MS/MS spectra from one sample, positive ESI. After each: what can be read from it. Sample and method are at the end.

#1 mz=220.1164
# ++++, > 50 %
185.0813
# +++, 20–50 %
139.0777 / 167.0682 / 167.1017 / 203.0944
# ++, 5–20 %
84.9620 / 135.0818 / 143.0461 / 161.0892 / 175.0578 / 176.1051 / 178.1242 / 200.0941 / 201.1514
Ion formula probably C9H18NO5+. Some main peaks are unassigned, so the spectrum may be mixed. RT = 1.1 min

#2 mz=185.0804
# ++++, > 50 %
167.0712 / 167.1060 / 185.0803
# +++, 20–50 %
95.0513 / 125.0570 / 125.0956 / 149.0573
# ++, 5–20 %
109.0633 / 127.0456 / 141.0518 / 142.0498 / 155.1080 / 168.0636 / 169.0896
Ion formula probably C9H13O4+. RT = 1.1 min

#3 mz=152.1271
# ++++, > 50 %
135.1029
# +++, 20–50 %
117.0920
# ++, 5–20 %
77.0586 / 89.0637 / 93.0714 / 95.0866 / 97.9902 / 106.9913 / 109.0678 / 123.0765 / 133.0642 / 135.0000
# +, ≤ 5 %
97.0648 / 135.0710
Ion formula probably C6H18NO3+. This scan alone may not settle the call. RT = 1.2 min

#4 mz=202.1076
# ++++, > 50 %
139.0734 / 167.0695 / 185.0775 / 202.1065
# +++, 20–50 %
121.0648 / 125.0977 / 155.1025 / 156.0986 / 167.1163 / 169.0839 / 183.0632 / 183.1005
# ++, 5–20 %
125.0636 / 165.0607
Composition C9H16NO4+; not identified further. RT = 1.2 min

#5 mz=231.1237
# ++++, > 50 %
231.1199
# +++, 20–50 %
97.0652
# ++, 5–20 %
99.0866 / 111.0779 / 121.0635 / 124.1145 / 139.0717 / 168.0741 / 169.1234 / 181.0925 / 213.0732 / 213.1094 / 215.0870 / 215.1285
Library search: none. Formula: undetermined. Fragments with one fitting formula: 97.0652 C6H9O+. RT = 1.7 min

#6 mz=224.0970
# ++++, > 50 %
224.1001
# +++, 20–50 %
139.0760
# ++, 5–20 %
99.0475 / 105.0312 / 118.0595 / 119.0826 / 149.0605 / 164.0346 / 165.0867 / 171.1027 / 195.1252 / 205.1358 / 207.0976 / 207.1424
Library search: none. Formula: undetermined. RT = 2.0 min

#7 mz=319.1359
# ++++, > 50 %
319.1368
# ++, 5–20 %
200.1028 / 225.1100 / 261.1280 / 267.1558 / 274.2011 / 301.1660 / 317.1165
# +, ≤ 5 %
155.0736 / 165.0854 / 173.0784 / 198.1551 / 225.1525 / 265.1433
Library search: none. Formula: undetermined. Mass differences fit C6H10O4 to 173.0784. RT = 2.2 min

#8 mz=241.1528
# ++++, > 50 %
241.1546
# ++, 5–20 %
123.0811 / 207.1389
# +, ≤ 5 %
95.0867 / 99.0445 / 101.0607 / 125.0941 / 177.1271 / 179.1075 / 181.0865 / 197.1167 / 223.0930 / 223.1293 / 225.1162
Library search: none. Formula: undetermined. Fragments with one fitting formula: 101.0607 C5H9O2+. RT = 2.5 min

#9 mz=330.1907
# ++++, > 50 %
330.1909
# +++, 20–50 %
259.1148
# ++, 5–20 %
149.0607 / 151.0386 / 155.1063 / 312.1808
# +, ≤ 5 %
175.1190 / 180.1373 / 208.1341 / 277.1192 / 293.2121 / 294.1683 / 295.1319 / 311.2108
Ion formula probably C16H28NO6+. RT = 2.9 min

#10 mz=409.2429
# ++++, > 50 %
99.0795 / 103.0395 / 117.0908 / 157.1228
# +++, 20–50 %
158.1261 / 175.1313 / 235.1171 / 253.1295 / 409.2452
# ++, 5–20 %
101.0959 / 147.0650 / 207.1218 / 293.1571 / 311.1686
Ion formula probably C19H37O9+. RT = 3.9 min.
Annotated peaks: m/z 99.0795 C6H11O+; m/z 101.0959 C6H13O+; m/z 103.0395 C4H7O3+; m/z 117.0908 C6H13O2+; m/z 147.0650 C6H11O4+; m/z 157.1228 C9H17O2+; m/z 175.1313 C9H19O3+; m/z 207.1218 C9H19O5+; m/z 235.1171 C10H19O6+ (loss of C9H18O3); m/z 253.1295 C10H21O7+ (loss of C9H16O2); m/z 293.1571 C13H25O7+ (loss of C6H12O2); m/z 311.1686 C13H27O8+ (loss of C6H10O)

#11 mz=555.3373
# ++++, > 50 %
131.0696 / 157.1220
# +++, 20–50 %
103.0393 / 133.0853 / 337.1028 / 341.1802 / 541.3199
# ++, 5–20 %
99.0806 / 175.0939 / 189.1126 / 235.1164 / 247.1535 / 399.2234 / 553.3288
Ion C26H51O12+, likely [M+H]+ of C26H50O12; structure open. RT = 4.4 min.
Annotated peaks: m/z 99.0806 C6H11O+; m/z 103.0393 C4H7O3+; m/z 131.0696 C6H11O3+; m/z 133.0853 C6H13O3+; m/z 157.1220 C9H17O2+; m/z 189.1126 C9H17O4+; m/z 235.1164 C10H19O6+; m/z 247.1535 C12H23O5+; m/z 341.1802 C14H29O9+; m/z 399.2234 C17H35O10+ (loss of C9H16O2); m/z 541.3199 C25H49O12+ (loss of CH2)

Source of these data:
Acquired on: maXis
This injection: run type: blank
Dataset: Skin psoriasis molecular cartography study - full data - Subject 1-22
